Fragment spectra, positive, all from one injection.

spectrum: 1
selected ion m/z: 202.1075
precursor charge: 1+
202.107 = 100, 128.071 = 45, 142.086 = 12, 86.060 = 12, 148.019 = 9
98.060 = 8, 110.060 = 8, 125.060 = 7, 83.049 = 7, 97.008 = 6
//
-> Small ions: 142.086 C7H12NO2+, 128.071 C6H10NO2+, 125.060 C7H9O2+, 110.060 C6H8NO+, 98.060 C5H8NO+, 86.060 C4H8NO+, 83.049 C5H7O+. No confident formula. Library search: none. tR 41 s.

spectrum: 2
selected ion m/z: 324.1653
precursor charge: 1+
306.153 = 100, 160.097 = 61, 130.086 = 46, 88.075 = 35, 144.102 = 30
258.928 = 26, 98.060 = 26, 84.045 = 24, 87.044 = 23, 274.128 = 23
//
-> Small ions: 160.097 C7H14NO3+, 144.102 C7H14NO2+, 130.086 C6H12NO2+, 98.060 C5H8NO+, 88.075 C4H10NO+, 87.044 C4H7O2+, 84.045 C4H6NO+. No confident formula. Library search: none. tR 42 s.

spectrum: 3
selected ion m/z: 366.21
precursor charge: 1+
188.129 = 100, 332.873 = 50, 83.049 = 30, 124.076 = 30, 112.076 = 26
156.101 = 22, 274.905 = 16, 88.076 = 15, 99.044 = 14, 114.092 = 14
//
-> Small ions: 124.076 C7H10NO+, 114.092 C6H12NO+, 112.076 C6H10NO+, 99.044 C5H7O2+, 88.076 C4H10NO+, 83.049 C5H7O+. No confident formula. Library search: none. tR 43 s.

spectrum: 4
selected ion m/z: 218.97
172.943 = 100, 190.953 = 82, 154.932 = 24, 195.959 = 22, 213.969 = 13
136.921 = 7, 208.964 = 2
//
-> Likely inorganic or metal-containing ion. tR 44 s.

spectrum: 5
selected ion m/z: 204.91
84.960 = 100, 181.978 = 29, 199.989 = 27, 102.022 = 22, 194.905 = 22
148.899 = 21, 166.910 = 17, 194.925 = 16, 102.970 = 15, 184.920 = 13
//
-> Likely inorganic or metal-containing ion. tR 47 s.

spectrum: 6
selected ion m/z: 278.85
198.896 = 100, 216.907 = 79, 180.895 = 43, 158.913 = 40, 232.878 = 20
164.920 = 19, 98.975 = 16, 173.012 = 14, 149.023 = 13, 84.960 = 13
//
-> Likely inorganic or metal-containing ion. tR 47 s.

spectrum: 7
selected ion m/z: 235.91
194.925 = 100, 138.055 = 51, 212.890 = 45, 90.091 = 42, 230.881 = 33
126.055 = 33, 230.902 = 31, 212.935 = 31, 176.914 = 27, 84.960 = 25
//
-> No confident formula. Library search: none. tR 48 s.

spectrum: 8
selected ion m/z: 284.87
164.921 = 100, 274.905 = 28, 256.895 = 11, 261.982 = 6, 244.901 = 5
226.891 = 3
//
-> Likely inorganic or metal-containing ion. tR 49 s.

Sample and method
Source given for the study: environmental samples
MS platform: Q Exactive
Preparation in this study: Dissolved organic matter extracted by solid phase extraction (PPL); untargeted LC-MS/MS on a Q Exactive.
Setting: coral reef incubation experiment
Extract: solid phase extraction PPL
Material: coral reef dissolved organic matter (PPL extract)
Project: Coral reef DOM - REACTOME Hawaii 2017
Tags: Coral, Incubation, Marine DOM
